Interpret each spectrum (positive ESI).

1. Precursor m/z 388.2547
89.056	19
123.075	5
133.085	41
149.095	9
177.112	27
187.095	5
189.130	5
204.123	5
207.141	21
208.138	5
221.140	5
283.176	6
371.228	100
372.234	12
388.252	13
Losses from the precursor: NH3 to 371.228. Best ion formula, uncertain: C16H38NO9+. This ion alone may not settle the call. Retention time: 2.4 min.

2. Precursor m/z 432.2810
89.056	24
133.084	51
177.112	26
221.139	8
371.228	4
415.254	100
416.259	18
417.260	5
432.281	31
Losses from the precursor: NH3 to 415.254. [M+NH4]+ of C18H38O10, probably Nonaethylene glycol, OCCOCCOCCOCCOCCOCCOCCOCCOCCO. Likely class: Organooxygen compounds. Retention time: 2.4 min.
Ranked candidates for C18H38O10 [M+NH4]+: Nonaethylene glycol, OCCOCCOCCOCCOCCOCCOCCOCCOCCO: 0.87 | not listed: 0.13

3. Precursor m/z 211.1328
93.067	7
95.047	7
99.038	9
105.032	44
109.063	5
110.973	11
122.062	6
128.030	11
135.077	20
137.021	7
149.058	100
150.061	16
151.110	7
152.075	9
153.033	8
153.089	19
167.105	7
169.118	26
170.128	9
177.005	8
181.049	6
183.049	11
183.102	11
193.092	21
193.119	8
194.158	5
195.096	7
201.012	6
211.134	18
Losses from the precursor: C2H4 to 183.102. Likely formula C12H18O3 ([M+H]+, ion C12H19O3+). A better scan would help confirm this. Retention time: 2.3 min.

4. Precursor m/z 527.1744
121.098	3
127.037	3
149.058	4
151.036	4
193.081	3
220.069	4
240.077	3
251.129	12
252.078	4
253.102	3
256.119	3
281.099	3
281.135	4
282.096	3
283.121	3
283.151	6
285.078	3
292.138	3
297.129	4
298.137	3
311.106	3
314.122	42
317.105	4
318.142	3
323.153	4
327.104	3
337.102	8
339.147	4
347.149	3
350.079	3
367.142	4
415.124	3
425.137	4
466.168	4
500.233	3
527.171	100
Best ion formula, uncertain: C22H32NaO13+. This ion alone may not settle the call. Retention time: 2.4 min.

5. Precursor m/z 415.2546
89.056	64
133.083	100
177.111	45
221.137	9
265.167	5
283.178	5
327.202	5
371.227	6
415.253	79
The ion is C18H39O10+. A better scan would help confirm this. Some main peaks are unassigned, so the spectrum may be mixed. Retention time: 2.4 min.

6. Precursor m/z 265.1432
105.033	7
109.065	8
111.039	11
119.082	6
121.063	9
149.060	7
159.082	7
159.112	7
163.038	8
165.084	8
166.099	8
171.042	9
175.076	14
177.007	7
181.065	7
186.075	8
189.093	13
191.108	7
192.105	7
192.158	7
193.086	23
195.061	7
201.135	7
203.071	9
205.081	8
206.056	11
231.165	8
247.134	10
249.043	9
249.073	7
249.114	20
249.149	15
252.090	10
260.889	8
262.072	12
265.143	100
Peaks explained: 249.114 C14H17O4+, 247.134 C15H19O3+, 193.086 C11H13O3+, 175.076 C11H11O2+. The ion is C15H21O4+. Retention time: 2.4 min.

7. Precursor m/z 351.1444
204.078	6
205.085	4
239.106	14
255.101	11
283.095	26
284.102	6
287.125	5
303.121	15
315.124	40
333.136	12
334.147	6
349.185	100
Losses from the precursor: H2O to 333.136, 2 H2O to 315.124. Likely formula C18H22O7 ([M+H]+, ion C18H23O7+). A better scan would help confirm this. Retention time: 2.3 min.

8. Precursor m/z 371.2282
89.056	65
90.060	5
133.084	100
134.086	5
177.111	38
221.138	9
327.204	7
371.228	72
The ion is C16H35O9+. A better scan would help confirm this. Some main peaks are unassigned, so the spectrum may be mixed. Retention time: 2.4 min.

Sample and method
Organism or sample type: Homo sapiens
MS platform: maXis
Study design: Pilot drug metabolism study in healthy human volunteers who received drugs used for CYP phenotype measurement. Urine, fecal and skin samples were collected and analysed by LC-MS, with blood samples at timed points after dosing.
Clinical group: healthy
Material: skin
Title: DrugMetabolism
